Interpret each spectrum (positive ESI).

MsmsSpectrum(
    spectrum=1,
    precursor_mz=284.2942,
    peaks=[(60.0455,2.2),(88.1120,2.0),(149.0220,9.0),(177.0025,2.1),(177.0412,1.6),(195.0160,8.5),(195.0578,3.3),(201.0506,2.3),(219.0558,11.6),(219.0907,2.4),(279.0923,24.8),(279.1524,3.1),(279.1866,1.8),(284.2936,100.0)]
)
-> Ion formula C18H38NO+; adduct and structure open. tR 3.8 min.

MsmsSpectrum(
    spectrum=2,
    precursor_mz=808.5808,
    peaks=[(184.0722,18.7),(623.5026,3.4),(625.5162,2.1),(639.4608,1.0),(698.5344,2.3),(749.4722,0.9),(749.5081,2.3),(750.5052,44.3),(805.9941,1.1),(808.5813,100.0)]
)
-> Probably PC 36:2, C44H84NO8P, as [M+Na]+. Another ion of the same compound would help confirm this. tR 5.2 min.
Fragment ions: 808.5813 precursor | 750.5052 C40H74NNaO8P+ loss of C4H10 | 749.5081 C41H75NaO8P+ loss of C3H9N

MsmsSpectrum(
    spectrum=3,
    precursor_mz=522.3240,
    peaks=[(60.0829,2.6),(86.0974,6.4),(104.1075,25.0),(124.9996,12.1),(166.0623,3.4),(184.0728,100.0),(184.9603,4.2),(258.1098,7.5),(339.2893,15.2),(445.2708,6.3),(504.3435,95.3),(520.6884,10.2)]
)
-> Small ions: 104.1075 C5H14NO+, 86.0974 C5H12N+. Possible markers: 104.1075 (choline). No formula scored well. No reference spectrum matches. tR 1.8 min.

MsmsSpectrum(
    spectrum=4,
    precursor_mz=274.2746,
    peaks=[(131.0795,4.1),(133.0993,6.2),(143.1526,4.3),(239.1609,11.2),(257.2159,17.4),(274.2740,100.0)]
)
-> Ion formula probably C16H36NO2+. tR 2.3 min.

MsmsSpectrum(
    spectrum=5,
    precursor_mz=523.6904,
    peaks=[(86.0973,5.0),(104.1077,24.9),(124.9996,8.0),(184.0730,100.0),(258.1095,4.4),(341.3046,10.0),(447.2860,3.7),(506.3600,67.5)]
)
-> Small ions: 104.1077 C5H14NO+, 86.0973 C5H12N+. Possible markers: 104.1077 (choline). No formula scored well. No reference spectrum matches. tR 2.4 min.

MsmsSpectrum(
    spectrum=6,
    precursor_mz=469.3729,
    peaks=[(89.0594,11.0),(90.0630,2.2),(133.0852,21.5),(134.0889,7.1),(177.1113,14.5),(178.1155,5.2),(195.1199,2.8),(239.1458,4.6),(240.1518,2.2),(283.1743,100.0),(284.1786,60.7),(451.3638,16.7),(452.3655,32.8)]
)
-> Losses from the precursor: H2O to 451.3638. Small ions: 89.0594 C4H9O2+. No formula scored well. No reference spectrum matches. tR 1.7 min.

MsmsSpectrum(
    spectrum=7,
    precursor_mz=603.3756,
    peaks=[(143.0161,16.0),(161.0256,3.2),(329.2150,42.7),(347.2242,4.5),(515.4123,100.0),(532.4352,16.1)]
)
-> Candidate ion formulas, none certain: C32H59O6S2+ (score 0.82, explains 79%). Top candidate: [M+H]+ of C32H58O6S2. Under C32H59O6S2+: peaks explained: 515.4123 C30H59O4S+, 347.2242 C18H35O4S+, 329.2150 C18H33O3S+, 143.0161 C6H7O2S+. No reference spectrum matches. tR 7.4 min.

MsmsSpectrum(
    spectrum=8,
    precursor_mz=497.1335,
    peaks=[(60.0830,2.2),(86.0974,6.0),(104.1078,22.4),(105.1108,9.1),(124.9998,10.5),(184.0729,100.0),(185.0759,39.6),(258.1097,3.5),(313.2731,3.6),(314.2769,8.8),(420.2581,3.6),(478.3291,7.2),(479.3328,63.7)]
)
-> Small ions: 104.1078 C5H14NO+, 86.0974 C5H12N+. Possible markers: 104.1078 (choline). No formula scored well. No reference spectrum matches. tR 1.6 min.

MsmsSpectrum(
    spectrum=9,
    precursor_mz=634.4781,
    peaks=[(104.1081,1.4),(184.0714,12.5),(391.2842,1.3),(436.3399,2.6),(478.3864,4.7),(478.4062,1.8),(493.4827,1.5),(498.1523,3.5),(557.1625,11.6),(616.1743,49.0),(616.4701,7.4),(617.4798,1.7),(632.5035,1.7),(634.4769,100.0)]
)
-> Ion formula probably C34H69NO7P+. tR 5.2 min.

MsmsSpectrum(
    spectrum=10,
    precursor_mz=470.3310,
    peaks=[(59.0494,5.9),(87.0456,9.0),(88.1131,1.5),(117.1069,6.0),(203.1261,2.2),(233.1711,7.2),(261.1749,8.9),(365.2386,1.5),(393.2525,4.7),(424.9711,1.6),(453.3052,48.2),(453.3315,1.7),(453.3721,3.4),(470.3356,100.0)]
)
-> Losses from the precursor: NH3 to 453.3052. Small ions: 59.0494 C3H7O+. No formula scored well. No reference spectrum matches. tR 7.9 min.

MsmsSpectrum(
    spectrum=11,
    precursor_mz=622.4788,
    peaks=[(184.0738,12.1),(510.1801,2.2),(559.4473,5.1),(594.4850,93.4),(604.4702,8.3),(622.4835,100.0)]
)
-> Probably PC O-25:0, C33H68NO7P, as [M+H]+. tR 5.7 min.
Fragment ions: 622.4835 precursor | 604.4702 C33H67NO6P+ loss of H2O | 594.4850 C32H69NO6P+ loss of CO | 559.4473 C32H64O5P+ loss of CH5NO2 | 184.0738 C5H15NO4P+

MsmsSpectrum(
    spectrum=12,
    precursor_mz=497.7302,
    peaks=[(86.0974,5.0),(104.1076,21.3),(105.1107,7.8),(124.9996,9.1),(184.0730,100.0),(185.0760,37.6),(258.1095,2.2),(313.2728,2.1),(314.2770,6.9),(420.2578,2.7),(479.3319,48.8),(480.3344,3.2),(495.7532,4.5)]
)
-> Small ions: 104.1076 C5H14NO+, 86.0974 C5H12N+. Possible markers: 104.1076 (choline). No formula scored well. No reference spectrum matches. tR 1.7 min.

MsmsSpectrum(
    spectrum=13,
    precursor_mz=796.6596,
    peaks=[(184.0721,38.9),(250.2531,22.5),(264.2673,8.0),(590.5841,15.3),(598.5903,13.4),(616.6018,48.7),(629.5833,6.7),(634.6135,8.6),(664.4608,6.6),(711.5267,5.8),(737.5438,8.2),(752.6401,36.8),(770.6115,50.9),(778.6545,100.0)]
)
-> Ion formula probably C47H91NO6P+. Another ion of the same compound would help confirm this. tR 7.8 min.
Fragment ions: 634.6135 C41H80NO3+ | 629.5833 C42H77O3+ | 616.6018 C41H78NO2+ | 598.5903 C41H76NO+ | 590.5841 C39H76NO2+ | 264.2673 C18H34N+ | 250.2531 C17H32N+ | 184.0721 C5H15NO4P+

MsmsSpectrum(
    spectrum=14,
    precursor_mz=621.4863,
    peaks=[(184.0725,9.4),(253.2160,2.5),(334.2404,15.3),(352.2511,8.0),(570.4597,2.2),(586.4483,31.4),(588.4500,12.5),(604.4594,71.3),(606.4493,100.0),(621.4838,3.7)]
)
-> Losses from the precursor: NH3 to 604.4594, H2O + NH3 to 586.4483. No formula scored well. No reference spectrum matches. tR 4.3 min.

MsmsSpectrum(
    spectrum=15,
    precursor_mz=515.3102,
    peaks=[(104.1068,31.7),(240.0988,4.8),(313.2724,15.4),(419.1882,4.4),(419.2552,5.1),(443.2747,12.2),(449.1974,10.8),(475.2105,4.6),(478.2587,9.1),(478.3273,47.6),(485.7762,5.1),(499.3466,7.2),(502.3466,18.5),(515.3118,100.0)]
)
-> Small ions: 104.1068 C5H14NO+. Possible markers: 104.1068 (choline). No formula scored well. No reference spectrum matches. tR 1.6 min.

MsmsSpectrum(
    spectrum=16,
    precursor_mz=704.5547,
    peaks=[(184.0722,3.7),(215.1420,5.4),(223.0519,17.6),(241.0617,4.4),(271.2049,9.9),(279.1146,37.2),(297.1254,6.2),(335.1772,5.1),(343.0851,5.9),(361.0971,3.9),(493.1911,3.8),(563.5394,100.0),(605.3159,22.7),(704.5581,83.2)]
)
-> Ion formula probably C39H79NO7P+. A better scan would help confirm this. tR 7.3 min.
Fragment ions: 704.5581 precursor | 563.5394 C37H71O3+ | 271.2049 C19H27O+ | 241.0617 C11H14O4P+ | 223.0519 C11H12O3P+ | 215.1420 C15H19O+

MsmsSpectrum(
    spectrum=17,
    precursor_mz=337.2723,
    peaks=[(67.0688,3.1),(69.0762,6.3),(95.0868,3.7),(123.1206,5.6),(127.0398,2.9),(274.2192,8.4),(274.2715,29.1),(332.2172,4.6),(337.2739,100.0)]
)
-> Ion formula C21H37O3+; adduct and structure open. A better scan would help confirm this. tR 2.3 min.

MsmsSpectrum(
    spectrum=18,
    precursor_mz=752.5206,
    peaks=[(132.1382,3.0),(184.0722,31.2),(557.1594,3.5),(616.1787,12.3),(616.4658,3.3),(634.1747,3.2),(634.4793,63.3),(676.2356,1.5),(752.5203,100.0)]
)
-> C42H75NO8P+; most likely C42H74NO8P as [M+H]+. No structure assigned. tR 5.2 min.
Fragment ions: 752.5203 precursor | 184.0722 C5H15NO4P+ | 132.1382 C7H18NO+

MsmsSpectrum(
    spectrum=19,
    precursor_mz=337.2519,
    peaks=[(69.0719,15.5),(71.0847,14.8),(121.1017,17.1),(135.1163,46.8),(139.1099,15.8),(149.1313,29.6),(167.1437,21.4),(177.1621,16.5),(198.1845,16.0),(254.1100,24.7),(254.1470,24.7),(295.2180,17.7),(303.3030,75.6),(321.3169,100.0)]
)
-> Small ions: 167.1437 C11H19O+, 135.1163 C10H15+, 121.1017 C9H13+, 71.0847 C5H11+. No formula scored well. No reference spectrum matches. tR 4.6 min.

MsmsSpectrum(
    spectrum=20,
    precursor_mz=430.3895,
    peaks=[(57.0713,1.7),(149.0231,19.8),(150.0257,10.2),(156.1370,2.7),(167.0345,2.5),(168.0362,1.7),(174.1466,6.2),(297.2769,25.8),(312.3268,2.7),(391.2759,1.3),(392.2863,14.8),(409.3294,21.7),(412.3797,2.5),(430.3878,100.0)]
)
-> C25H52NO4+; most likely C25H51NO4 as [M+H]+. No structure assigned. tR 4.1 min.

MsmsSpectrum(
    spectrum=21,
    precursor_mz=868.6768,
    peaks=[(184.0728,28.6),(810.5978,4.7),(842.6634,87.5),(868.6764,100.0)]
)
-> Ion formula probably C50H95NO8P+. Another ion of the same compound would help confirm this. tR 8.2 min.
Fragment ions: 868.6764 precursor | 842.6634 C48H93NO8P+ loss of C2H2 | 810.5978 C46H85NO8P+ loss of C4H10 | 184.0728 C5H15NO4P+

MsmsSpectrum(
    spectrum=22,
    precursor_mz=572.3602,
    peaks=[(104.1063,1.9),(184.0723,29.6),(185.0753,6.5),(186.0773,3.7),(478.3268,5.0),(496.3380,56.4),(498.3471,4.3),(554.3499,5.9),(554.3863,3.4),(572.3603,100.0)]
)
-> Ion formula probably C30H53NO7P+. The selected precursor is its M+2 isotope peak. tR 1.6 min.

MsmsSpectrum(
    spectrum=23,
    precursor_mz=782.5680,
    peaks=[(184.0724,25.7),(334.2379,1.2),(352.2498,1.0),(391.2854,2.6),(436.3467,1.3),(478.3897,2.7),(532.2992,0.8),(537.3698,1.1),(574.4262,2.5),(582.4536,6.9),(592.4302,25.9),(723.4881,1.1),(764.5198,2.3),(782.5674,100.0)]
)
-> Probably PC 36:4, C44H80NO8P, as [M+H]+. tR 3.9 min.
Fragment ions: 782.5674 precursor | 592.4302 C31H63NO7P+ | 574.4262 C31H61NO6P+ | 537.3698 C31H54O5P+ | 478.3897 C29H52NO4+ | 391.2854 C24H39O4+ | 352.2498 C20H34NO4+ | 334.2379 C20H32NO3+ | 184.0724 C5H15NO4P+

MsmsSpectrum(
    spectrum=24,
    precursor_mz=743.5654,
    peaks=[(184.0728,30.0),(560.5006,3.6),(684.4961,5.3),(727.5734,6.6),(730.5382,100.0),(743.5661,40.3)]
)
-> Ion formula probably C39H81N2NaO7P+. Another ion of the same compound would help confirm this. Much of the strong signal is not assigned to this ion. tR 5.6 min.

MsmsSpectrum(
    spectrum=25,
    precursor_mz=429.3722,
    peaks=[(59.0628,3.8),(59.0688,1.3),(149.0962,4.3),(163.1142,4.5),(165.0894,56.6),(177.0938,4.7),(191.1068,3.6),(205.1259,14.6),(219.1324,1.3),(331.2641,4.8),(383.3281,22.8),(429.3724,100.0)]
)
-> Ion formula probably C29H49O2+. A better scan would help confirm this. tR 5.1 min.

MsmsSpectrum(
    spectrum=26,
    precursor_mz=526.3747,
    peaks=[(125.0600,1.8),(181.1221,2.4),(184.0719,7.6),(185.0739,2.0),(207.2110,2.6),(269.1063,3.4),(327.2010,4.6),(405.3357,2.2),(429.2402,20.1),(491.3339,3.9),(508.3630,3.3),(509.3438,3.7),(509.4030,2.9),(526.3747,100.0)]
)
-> Losses from the precursor: H2O to 508.3630. Small ions: 125.0600 C7H9O2+. No formula scored well. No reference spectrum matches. tR 3.6 min.

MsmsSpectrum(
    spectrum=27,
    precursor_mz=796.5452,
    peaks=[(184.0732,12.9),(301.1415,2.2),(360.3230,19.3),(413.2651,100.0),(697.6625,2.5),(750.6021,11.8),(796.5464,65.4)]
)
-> Ion formula probably C44H79NO9P+. tR 4.6 min.
Fragment ions: 796.5464 precursor | 413.2651 C19H42O7P+ | 184.0732 C5H15NO4P+

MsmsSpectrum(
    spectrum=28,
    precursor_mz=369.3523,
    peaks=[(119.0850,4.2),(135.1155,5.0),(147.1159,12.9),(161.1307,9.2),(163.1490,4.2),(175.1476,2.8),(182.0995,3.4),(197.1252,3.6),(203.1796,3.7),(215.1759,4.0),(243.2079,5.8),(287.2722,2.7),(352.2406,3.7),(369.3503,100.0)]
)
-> Ion formula C27H45+; adduct and structure open. tR 2.9 min.

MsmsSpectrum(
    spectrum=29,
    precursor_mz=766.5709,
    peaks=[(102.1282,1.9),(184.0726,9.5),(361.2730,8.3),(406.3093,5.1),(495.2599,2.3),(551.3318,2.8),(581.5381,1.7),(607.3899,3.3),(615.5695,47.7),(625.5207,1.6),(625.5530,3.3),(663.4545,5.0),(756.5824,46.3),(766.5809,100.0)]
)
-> Ion formula probably C44H81NO7P+. A better scan would help confirm this. tR 7.7 min.
Fragment ions: 766.5809 precursor | 625.5530 C42H73O3+ | 615.5695 C41H75O3+ | 361.2730 C23H37O3+ | 184.0726 C5H15NO4P+

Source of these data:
Organism: Mus musculus
Run details: material: plasma; treatment: maternal Western high-fat diet, no BPA; time: 10 months
Project: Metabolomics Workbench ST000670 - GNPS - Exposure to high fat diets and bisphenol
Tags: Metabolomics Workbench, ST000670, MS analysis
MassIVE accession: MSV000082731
